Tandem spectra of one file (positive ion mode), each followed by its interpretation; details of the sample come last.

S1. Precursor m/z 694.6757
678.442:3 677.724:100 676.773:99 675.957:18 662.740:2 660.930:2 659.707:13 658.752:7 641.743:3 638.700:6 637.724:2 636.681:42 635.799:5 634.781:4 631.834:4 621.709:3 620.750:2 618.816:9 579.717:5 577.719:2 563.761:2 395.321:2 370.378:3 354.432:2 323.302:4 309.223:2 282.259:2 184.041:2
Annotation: Reads as inorganic or metal-containing ion. Confidence 0.65. It comes off at 3872 s.

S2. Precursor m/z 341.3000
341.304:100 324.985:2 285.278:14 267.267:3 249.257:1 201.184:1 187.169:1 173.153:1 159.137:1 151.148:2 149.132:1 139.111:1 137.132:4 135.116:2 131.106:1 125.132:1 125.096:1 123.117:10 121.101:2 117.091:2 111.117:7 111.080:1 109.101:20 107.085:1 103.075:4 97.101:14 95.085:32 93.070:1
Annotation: Small ions: 151.148 C11H19+, 137.132 C10H17+, 135.116 C10H15+, 123.117 C9H15+, 121.101 C9H13+, 111.117 C8H15+, 109.101 C8H13+, 97.101 C7H13+, 95.085 C7H11+. It comes off at 3686 s.

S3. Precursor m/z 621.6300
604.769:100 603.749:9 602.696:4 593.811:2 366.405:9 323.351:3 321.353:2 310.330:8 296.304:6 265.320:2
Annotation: Reads as inorganic or metal-containing ion. Confidence 0.65. It comes off at 3851 s.

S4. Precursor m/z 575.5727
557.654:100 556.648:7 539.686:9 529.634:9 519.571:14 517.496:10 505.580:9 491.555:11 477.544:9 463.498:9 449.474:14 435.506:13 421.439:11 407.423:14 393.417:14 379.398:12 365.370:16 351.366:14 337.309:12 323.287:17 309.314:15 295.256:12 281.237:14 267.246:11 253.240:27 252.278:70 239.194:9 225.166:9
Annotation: Ion formula C39H75O2+; adduct and structure open. Another ion of the same compound would help confirm this. Some main peaks are unassigned, so the spectrum may be mixed. It comes off at 3817 s.

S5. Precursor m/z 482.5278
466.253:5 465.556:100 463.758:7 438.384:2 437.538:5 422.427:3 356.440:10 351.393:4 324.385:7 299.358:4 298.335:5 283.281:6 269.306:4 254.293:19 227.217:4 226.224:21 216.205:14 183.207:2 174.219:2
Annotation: Ion formula C32H68NO+; adduct and structure open. A better scan would help confirm this. Some main peaks are unassigned, so the spectrum may be mixed. It comes off at 3786 s.

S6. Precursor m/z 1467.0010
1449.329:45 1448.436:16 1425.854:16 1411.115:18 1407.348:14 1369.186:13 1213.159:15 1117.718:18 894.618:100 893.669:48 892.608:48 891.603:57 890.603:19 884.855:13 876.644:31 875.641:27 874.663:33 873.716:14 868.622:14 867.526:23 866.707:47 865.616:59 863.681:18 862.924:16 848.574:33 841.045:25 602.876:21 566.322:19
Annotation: Best ion formula, uncertain: C81H146NO17P2+. Some main peaks are unassigned, so the spectrum may be mixed. It comes off at 3900 s.

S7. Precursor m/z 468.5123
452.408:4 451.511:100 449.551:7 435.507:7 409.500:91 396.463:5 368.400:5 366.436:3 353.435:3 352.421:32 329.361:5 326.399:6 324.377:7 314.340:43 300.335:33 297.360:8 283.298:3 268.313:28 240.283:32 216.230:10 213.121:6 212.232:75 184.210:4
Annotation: Best ion formula, uncertain: C31H66NO+. It comes off at 3731 s.

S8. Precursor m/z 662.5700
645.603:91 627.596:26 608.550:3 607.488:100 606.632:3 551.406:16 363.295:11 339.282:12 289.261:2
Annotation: Best ion formula, uncertain: C41H76NO5+. Some main peaks are unassigned, so the spectrum may be mixed. It comes off at 3613 s.

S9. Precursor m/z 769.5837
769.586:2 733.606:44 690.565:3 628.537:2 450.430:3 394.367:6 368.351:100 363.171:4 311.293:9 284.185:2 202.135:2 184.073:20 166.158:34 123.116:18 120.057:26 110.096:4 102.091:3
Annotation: Losses from the precursor: HCl to 733.606. Small ions: 166.158 C11H20N+, 123.116 C9H15+. It comes off at 3796 s.

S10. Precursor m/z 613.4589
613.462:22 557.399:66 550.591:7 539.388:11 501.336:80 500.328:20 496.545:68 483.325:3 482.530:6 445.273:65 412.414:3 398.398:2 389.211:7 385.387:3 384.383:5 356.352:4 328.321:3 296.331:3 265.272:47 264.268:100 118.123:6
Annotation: Losses from the precursor: C4H8 to 557.399. Small ions: 118.123 C6H16NO+. It comes off at 3804 s.

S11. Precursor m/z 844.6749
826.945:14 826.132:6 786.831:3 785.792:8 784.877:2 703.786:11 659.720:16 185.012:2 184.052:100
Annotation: Likely formula C48H94NO8P ([M+H]+, ion C48H95NO8P+). A better scan would help confirm this. Confidence 0.72. It comes off at 3903 s.

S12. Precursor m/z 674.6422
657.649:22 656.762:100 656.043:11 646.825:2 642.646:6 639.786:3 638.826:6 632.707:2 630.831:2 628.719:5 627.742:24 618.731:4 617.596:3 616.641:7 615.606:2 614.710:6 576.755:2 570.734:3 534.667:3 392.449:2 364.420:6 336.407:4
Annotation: Best ion formula, uncertain: C42H85NNaO3+. Another ion of the same compound would help confirm this. It comes off at 3838 s.

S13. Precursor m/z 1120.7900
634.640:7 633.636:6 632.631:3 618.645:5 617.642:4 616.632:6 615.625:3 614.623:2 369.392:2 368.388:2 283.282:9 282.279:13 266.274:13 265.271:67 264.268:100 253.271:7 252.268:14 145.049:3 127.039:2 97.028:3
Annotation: Likely formula C60H113NO18 ([M+H-H2O]+, ion C60H112NO17+). What was isolated is the M+2 isotope of that ion. Confidence 0.72. It comes off at 3696 s.

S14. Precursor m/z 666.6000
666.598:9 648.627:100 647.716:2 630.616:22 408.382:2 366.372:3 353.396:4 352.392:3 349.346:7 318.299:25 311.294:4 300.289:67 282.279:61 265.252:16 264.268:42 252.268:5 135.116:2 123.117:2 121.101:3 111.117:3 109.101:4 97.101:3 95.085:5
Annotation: Best ion formula, uncertain: C41H80NO5+. Confidence 0.66. It comes off at 3744 s.
Peaks: 95.085 C7H11+; 109.101 C8H13+; 252.268 C17H34N+; 264.268 C18H34N+; 265.252 C18H33O+; 282.279 C18H36NO+; 300.289 C18H38NO2+; 311.294 C20H39O2+; 318.299 C18H40NO3+; 349.346 C24H45O+; 666.598 precursor

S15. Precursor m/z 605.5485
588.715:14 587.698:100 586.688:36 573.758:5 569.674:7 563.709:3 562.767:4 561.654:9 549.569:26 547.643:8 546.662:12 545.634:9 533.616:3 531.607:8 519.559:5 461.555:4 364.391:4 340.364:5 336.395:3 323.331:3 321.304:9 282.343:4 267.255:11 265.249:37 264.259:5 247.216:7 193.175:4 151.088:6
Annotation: Ion formula C39H73O4+; adduct and structure open. A better scan would help confirm this. It comes off at 3759 s.

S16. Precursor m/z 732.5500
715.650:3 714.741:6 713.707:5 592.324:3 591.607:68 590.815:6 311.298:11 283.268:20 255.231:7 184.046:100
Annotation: Best ion formula, uncertain: C40H79NO8P+. A better scan would help confirm this. It comes off at 3571 s.

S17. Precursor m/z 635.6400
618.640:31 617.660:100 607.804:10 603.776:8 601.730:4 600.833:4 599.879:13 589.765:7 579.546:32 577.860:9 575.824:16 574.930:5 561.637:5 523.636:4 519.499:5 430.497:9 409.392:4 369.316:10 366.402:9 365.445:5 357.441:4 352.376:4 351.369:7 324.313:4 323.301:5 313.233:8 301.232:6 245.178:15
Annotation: Reads as inorganic or metal-containing ion. Confidence 0.65. It comes off at 3882 s.

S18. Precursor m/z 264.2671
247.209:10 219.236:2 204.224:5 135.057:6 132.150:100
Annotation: Best ion formula, uncertain: C18H34N+. May be an in-source fragment. Some main peaks are unassigned, so the spectrum may be mixed. It comes off at 3922 s.

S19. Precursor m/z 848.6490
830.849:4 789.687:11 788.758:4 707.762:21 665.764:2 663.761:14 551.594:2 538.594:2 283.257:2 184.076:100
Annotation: Likely formula C50H90NO7P ([M+H]+, ion C50H91NO7P+). Class: Glycerophospholipids. Confidence 0.81. It comes off at 3653 s.
Peaks: 184.076 C12H10NO+

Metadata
Organism or sample type: Homo sapiens
Acquired on: LTQ Orbitrap Velos
Preparation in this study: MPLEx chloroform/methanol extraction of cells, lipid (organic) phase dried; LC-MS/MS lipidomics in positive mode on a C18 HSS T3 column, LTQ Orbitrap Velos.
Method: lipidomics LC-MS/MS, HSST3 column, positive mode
Treatment: mock infection (control)
Time: 48 h
Material: primary lung fibroblasts
Data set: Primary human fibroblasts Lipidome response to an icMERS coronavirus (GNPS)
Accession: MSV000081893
